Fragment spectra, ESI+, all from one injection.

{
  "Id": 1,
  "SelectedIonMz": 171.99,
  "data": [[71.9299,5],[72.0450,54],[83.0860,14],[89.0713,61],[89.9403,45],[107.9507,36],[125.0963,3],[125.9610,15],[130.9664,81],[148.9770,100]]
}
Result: Reads as inorganic or metal-containing ion. RT 104 s.

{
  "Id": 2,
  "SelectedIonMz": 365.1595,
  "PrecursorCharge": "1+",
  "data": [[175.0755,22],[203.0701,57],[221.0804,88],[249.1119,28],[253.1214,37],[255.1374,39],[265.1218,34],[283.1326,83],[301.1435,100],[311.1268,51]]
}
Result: No confident formula. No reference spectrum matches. RT 104 s.

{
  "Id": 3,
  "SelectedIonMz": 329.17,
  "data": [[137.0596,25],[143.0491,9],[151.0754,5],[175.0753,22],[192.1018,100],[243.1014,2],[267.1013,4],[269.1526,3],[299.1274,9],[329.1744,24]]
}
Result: No confident formula. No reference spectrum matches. RT 104 s.

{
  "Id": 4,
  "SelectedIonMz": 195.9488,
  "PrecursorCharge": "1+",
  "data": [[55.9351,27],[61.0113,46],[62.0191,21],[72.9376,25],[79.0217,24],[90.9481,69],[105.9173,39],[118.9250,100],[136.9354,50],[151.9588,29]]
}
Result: Reads as inorganic or metal-containing ion. RT 105 s.

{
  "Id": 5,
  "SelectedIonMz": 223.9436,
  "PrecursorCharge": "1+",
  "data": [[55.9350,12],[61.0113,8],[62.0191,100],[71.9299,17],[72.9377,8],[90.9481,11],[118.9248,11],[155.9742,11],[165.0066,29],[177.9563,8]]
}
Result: Reads as inorganic or metal-containing ion. RT 105 s.

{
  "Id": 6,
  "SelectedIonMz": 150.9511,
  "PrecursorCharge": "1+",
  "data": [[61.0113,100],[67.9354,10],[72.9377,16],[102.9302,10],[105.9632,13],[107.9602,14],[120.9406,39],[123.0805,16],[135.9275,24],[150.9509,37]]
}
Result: No confident formula. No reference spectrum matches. RT 105 s.

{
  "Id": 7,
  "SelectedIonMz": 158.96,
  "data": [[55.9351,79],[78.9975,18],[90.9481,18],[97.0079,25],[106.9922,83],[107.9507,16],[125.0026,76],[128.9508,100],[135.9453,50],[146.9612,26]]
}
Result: Reads as inorganic or metal-containing ion. RT 105 s.

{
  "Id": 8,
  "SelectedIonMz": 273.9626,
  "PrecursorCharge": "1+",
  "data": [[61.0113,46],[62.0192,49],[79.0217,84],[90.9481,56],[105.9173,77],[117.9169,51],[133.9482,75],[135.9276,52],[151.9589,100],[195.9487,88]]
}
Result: Reads as inorganic or metal-containing ion. RT 105 s.

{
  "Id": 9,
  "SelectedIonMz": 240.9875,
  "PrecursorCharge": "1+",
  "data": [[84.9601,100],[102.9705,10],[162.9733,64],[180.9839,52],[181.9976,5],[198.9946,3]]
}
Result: Reads as inorganic or metal-containing ion. RT 106 s.

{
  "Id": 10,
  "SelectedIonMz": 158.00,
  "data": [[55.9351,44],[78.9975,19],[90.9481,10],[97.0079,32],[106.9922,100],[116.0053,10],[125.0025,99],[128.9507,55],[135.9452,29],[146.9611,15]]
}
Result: Reads as inorganic or metal-containing ion. RT 106 s.

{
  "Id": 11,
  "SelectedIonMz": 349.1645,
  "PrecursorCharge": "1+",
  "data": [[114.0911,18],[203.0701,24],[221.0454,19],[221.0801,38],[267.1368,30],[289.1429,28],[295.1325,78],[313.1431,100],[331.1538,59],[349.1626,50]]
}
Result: No confident formula. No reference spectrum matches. RT 106 s.

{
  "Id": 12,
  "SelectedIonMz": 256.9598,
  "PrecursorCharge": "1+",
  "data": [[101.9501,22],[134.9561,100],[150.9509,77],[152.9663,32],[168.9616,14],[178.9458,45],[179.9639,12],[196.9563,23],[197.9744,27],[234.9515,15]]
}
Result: Reads as inorganic or metal-containing ion. RT 106 s.

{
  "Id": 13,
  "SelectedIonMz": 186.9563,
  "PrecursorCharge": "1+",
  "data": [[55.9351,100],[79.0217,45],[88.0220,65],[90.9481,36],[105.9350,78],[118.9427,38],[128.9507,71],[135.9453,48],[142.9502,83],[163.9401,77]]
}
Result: Reads as inorganic or metal-containing ion. RT 107 s.

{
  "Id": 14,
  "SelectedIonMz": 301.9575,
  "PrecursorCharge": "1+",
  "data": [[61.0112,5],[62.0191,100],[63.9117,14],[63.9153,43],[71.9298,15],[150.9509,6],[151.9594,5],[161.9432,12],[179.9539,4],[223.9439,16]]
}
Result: Reads as inorganic or metal-containing ion. RT 107 s.

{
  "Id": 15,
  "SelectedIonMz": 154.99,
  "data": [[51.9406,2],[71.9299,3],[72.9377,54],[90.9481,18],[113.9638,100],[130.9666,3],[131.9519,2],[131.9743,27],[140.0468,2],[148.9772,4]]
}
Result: Reads as inorganic or metal-containing ion. RT 107 s.

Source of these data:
Species: Euphorbiaceae
Acquired on: Q-Exactive Plus
Preparation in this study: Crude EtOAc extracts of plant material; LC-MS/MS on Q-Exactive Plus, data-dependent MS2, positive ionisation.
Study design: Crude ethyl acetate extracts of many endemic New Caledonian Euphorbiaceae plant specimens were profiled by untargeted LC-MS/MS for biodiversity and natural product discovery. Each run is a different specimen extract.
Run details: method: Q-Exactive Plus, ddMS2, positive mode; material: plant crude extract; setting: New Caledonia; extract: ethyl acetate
Dataset: New Caledonian Euphorbiaceae part2
